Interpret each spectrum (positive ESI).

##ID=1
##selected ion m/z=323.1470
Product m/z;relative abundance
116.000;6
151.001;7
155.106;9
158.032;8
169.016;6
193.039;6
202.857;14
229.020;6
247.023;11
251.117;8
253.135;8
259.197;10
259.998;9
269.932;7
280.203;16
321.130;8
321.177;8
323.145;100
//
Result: Tentative composition C15H24NaO6+. Another ion of the same compound would help confirm this. Observed at 224 s.

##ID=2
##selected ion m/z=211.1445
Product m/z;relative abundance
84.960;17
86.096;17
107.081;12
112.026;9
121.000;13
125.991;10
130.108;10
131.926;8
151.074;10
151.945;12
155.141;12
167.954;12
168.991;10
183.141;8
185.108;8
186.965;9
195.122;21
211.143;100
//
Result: Ion formula C11H19N2O2+; adduct and structure open. A better scan would help confirm this. Observed at 261 s.

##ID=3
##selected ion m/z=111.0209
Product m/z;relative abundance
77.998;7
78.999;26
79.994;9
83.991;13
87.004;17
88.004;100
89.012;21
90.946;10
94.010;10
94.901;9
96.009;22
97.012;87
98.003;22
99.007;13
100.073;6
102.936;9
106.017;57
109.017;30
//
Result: By mass alone: 96.009 C4H2NO2+. Observed at 362 s.

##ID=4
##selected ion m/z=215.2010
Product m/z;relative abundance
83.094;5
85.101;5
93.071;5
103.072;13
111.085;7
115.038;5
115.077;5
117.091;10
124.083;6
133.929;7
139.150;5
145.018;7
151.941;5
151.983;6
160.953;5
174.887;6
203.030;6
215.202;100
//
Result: By mass alone: 85.101 C6H13+. Observed at 379 s.

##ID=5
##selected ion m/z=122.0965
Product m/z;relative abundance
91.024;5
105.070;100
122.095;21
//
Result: Ion formula C8H12N+; adduct and structure open. Class: Benzene and substituted derivatives. A better scan would help confirm this. Estimated probability 0.93. Observed at 348 s.
Peak assignments: 105.070: C8H9+ loss of NH3; 122.095: C8H12N+ precursor

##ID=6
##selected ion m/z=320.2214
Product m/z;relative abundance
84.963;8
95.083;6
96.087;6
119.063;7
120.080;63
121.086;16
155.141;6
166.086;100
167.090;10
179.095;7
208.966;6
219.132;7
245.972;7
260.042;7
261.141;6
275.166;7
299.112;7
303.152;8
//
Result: [M+H]+ of C19H29NO3; a weak lead is Phe-C10:0, CCCCCCCCCC(=O)NC(Cc1ccccc1)C(=O)O or something close to it. A better scan would help confirm this. Estimated probability 0.54. Observed at 267 s.
Peak assignments: 120.080: C8H10N+; 166.086: C9H12NO2+
Possible structures for C19H29NO3 [M+H]+ (probability): Phe-C10:0, CCCCCCCCCC(=O)NC(Cc1ccccc1)C(=O)O, p=0.13; not listed, p=0.87

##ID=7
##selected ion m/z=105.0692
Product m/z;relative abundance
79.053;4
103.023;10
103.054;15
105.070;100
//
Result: Ion formula C8H9+; adduct and structure open. A better scan would help confirm this. Observed at 345 s.

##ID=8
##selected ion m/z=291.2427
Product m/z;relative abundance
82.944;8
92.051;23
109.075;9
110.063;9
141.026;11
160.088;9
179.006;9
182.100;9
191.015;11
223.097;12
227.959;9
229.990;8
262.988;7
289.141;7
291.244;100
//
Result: Tentative composition C18H31N2O+. A better scan would help confirm this. Observed at 219 s.

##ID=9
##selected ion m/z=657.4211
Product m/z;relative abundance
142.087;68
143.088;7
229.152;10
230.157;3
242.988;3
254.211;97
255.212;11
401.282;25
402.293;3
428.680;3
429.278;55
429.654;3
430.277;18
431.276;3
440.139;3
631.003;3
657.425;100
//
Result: Tentative composition C36H57N4O7+. Estimated probability 0.57. Observed at 220 s.
Peak assignments: 142.087: C7H12NO2+; 254.211: C15H28NO2+; 430.277: C22H40NO7+; 657.425: C36H57N4O7+ precursor

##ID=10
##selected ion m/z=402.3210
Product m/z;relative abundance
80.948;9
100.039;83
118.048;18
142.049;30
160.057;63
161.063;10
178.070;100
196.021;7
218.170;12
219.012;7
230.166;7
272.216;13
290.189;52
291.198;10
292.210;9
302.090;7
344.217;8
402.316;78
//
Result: By mass alone: 142.049 C6H8NO3+, 100.039 C4H6NO2+. Observed at 385 s.

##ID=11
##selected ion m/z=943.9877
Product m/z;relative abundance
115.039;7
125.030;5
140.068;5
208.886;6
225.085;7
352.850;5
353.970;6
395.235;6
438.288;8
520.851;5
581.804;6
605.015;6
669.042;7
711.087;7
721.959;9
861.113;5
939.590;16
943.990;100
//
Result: By mass alone: 115.039 C5H7O3+. Observed at 243 s.

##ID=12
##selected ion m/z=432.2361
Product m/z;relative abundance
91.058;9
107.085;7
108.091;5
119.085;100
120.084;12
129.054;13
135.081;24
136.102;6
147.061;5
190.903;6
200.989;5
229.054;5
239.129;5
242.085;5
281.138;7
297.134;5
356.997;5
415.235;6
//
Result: Ion formula C24H34NO6+; adduct and structure open. A better scan would help confirm this. Estimated probability 0.95. Observed at 236 s.
Peak assignments: 107.085: C8H11+; 119.085: C9H11+; 129.054: C6H9O3+; 135.081: C9H11O+; 239.129: C13H19O4+; 281.138: C15H21O5+; 297.134: C15H21O6+

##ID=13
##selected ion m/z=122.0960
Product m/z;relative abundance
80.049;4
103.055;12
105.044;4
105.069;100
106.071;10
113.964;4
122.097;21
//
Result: Ion formula C8H12N+; adduct and structure open. A better scan would help confirm this. Estimated probability 0.94. Observed at 218 s.
Peak assignments: 105.069: C8H9+ loss of NH3; 122.097: C8H12N+ precursor

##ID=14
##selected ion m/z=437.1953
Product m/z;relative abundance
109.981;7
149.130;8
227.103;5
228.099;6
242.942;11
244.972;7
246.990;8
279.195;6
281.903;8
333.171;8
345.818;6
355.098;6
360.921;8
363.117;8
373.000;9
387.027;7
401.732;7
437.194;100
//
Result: Tentative composition C24H30NaO6+. Another ion of the same compound would help confirm this. Observed at 238 s.

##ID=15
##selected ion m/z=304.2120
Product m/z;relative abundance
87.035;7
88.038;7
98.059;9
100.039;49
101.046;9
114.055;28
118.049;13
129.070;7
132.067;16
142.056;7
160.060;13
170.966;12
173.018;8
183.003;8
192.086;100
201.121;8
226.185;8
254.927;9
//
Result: Ion C15H30NO5+, likely [M+H]+ of C15H29NO5; structure open. A better scan would help confirm this. Estimated probability 0.77. Observed at 237 s.
Peak assignments: 98.059: C5H8NO+; 100.039: C4H6NO2+; 114.055: C5H8NO2+; 118.049: C4H8NO3+; 129.070: C10H9+; 160.060: C6H10NO4+; 192.086: C7H14NO5+

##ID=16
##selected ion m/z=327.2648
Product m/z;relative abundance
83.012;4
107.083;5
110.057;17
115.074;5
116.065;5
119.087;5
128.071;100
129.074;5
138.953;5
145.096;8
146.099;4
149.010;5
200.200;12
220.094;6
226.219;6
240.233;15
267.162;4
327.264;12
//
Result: Ion C18H35N2O3+, likely [M+H]+ of C18H34N2O3; structure open. Estimated probability 0.81. Observed at 277 s.
Peak assignments: 83.012: C4H3O2+; 115.074: C6H11O2+; 128.071: C6H10NO2+; 145.096: C6H13N2O2+; 200.200: C12H26NO+; 240.233: C15H30NO+ loss of C3H5NO2; 327.264: C18H35N2O3+ precursor

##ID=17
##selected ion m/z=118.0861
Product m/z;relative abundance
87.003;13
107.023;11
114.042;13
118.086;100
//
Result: Ion formula C5H12NO2+; adduct and structure open. Observed at 224 s.

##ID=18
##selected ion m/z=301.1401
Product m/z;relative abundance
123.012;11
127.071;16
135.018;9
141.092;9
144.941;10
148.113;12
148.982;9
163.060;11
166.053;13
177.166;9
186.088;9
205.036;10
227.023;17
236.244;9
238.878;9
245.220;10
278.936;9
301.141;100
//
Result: Tentative composition C16H22NaO4+. A better scan would help confirm this. Observed at 301 s.

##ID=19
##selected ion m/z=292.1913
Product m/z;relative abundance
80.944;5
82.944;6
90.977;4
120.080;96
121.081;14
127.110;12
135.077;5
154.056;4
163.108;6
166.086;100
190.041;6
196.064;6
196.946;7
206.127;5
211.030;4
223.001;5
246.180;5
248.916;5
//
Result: Ion C17H26NO3+, likely [M+H]+ of C17H25NO3; structure open. A better scan would help confirm this. Estimated probability 0.92. Observed at 227 s.
Peak assignments: 120.080: C8H10N+; 166.086: C9H12NO2+
Possible structures for C17H25NO3 [M+H]+ (probability): Phe-C8:0, CCCCCCCC(=O)NC(Cc1ccccc1)C(=O)O, p=0.17; not listed, p=0.83

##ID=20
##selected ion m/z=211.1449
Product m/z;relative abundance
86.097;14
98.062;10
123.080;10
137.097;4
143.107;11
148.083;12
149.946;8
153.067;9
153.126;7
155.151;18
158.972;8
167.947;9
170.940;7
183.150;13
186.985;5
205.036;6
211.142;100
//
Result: Ion formula C11H19N2O2+; adduct and structure open. A better scan would help confirm this. Observed at 229 s.

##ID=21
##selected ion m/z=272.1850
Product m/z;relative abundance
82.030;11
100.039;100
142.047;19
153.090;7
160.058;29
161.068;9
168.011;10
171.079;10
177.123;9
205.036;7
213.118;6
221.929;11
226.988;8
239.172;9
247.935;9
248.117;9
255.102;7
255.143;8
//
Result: Ion C14H26NO4+, likely [M+H]+ of C14H25NO4; structure open. Estimated probability 0.78. Observed at 260 s.
Peak assignments: 100.039: C4H6NO2+; 153.090: C9H13O2+

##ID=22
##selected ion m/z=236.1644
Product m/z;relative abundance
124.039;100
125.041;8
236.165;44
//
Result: Ion C14H22NO2+, likely [M+H]+ of C14H21NO2; structure open. Class: Pyridines and derivatives. A better scan would help confirm this. Estimated probability 0.92. Observed at 288 s.
Peak assignments: 124.039: C6H6NO2+; 236.165: C14H22NO2+ precursor
Possible structures for C14H21NO2 [M+H]+ (probability): octan-2-yl pyridine-4-carboxylate, CCCCCCC(C)OC(=O)c1ccncc1, p=0.11; not listed, p=0.89

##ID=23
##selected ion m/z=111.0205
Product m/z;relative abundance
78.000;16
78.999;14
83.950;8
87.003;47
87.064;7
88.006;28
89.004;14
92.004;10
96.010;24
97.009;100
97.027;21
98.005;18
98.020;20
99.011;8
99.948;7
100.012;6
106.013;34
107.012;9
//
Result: Ion formula C2H8O3P+; adduct and structure open. A better scan would help confirm this. Much of the strong signal is not assigned to this ion. Observed at 341 s.

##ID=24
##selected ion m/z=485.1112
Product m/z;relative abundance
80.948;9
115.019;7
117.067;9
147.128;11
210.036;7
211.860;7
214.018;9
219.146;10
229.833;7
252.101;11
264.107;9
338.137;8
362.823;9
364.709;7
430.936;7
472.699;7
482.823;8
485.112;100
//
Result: Tentative composition C23H21F3N2NaO3S+. Another ion of the same compound would help confirm this. Observed at 355 s.

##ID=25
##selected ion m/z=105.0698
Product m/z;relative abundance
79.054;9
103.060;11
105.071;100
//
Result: Ion formula C8H9+; adduct and structure open. A better scan would help confirm this. Observed at 375 s.

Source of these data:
Study organism: Homo sapiens
Instrument: maXis
Study design: Culture supernatant extracts of human microbiome project bacterial isolates were profiled by LC-MS. Isolates were grown aerobically or anaerobically in different media (BHI, RCM, TSB), with blanks and QC included.
Strain: Eubacterium sp. 3 1 31
Extract: SPE, 100% methanol elution
Method: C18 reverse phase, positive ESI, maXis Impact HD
Medium: tryptic soy broth
Material: culture supernatant
Setting: anaerobic
Project: HMP cultures full set
Keywords: bacteria, cultures, gut
